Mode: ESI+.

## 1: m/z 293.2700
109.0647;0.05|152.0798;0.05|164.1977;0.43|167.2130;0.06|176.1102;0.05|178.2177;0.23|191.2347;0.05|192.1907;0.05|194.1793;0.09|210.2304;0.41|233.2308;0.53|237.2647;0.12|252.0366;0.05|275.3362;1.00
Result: Composition C17H33N4+; not identified further. This scan alone may not settle the call. Much of the strong signal is not assigned to this ion. RT = 89.0 min

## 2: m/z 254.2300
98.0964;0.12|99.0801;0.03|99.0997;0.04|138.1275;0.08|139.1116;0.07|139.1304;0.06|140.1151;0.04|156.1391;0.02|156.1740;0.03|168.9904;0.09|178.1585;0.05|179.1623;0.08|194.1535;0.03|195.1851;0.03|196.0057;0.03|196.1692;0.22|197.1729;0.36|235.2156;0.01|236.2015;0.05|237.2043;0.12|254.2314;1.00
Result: Best ion formula, uncertain: C15H29N2O+. The selected precursor is its M+1 isotope peak. RT = 89.1 min

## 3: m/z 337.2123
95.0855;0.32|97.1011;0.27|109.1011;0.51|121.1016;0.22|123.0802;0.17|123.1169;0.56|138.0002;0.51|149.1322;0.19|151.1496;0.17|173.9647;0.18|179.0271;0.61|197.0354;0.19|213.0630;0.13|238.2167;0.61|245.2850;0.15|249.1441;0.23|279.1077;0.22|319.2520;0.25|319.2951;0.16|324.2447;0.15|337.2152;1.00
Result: Small ions: 149.1322 C11H17+, 123.1169 C9H15+, 121.1016 C9H13+, 109.1011 C8H13+, 97.1011 C7H13+, 95.0855 C7H11+. RT = 89.3 min

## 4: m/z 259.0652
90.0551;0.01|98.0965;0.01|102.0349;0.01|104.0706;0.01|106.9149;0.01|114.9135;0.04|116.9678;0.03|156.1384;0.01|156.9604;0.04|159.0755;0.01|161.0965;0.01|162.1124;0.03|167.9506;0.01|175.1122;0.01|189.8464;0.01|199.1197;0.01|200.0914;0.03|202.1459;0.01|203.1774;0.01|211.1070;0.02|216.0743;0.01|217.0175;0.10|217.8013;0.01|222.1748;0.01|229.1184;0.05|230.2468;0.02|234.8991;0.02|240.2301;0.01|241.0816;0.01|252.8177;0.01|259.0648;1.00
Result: Unassigned. RT = 89.3 min

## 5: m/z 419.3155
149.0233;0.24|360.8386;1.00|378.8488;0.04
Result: C26H43O4+; most likely C26H42O4 as [M+H]+. No structure assigned. Much of the strong signal is not assigned to this ion. RT = 89.4 min

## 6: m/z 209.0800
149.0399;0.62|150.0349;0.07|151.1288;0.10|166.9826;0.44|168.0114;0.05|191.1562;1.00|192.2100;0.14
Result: Best ion formula, uncertain: C11H13O4+. This scan alone may not settle the call. Much of the strong signal is not assigned to this ion. RT = 89.5 min

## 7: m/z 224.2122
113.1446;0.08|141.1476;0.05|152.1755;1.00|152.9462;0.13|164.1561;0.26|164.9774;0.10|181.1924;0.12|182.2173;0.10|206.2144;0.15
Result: Composition C13H26N3+; not identified further. This scan alone may not settle the call. Much of the strong signal is not assigned to this ion. RT = 89.6 min

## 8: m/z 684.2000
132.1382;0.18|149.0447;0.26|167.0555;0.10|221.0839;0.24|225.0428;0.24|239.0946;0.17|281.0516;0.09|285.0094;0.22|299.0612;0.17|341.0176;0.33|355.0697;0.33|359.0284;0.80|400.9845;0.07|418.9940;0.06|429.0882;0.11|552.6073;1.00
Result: Likely siloxane background ion. RT = 89.6 min

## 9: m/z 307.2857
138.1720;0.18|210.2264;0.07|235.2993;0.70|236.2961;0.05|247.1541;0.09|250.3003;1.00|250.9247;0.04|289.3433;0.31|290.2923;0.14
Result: Composition C18H35N4+; not identified further. This scan alone may not settle the call. Much of the strong signal is not assigned to this ion. RT = 89.7 min

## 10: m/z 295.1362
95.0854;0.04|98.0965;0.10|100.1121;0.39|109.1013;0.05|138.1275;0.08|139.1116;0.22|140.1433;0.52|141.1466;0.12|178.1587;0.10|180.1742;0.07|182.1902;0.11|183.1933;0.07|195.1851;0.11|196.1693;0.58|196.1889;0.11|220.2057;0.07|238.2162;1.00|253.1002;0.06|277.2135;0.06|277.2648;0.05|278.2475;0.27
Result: Small ions: 109.1013 C8H13+, 100.1121 C6H14N+, 98.0965 C6H12N+. RT = 89.7 min

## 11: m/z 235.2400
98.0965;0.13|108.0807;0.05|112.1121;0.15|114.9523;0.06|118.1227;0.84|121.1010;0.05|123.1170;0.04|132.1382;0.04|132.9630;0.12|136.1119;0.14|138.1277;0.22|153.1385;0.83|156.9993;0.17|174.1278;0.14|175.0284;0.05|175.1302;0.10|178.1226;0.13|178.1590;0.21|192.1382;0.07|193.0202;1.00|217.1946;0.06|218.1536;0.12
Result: Possibly a dimer of the ion at 118.1227. Small ions: 118.1227 C6H16NO+. RT = 89.7 min

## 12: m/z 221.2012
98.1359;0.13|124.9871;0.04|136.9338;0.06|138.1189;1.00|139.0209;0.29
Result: Best ion formula, uncertain: C14H25N2+. Another ion of the same compound would help confirm this. Much of the strong signal is not assigned to this ion. RT = 89.8 min

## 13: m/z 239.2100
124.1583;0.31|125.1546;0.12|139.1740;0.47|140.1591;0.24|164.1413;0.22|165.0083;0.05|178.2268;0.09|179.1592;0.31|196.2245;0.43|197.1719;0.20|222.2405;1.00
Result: Composition C14H27N2O+; not identified further. This scan alone may not settle the call. Much of the strong signal is not assigned to this ion. RT = 89.8 min

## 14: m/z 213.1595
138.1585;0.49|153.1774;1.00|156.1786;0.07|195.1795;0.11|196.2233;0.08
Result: Composition C11H21N2O2+; not identified further. This scan alone may not settle the call. Much of the strong signal is not assigned to this ion. RT = 89.9 min

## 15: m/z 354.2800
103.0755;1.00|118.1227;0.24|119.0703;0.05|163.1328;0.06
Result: Small ions: 163.1328 C8H19O3+, 118.1227 C6H16NO+. RT = 89.9 min

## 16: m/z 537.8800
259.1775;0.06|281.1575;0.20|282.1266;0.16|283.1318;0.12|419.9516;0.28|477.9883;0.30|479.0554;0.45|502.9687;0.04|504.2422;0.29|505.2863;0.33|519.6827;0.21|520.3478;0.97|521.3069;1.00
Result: Likely inorganic or metal-containing ion. This scan alone may not settle the call. RT = 90.0 min

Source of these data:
Species: Homo sapiens
Acquired on: LTQ Orbitrap Velos
Treatment: icMERS-CoV infection
Method: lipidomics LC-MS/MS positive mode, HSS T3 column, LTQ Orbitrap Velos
Time: 12 h
Material: primary human airway epithelial cells
Project: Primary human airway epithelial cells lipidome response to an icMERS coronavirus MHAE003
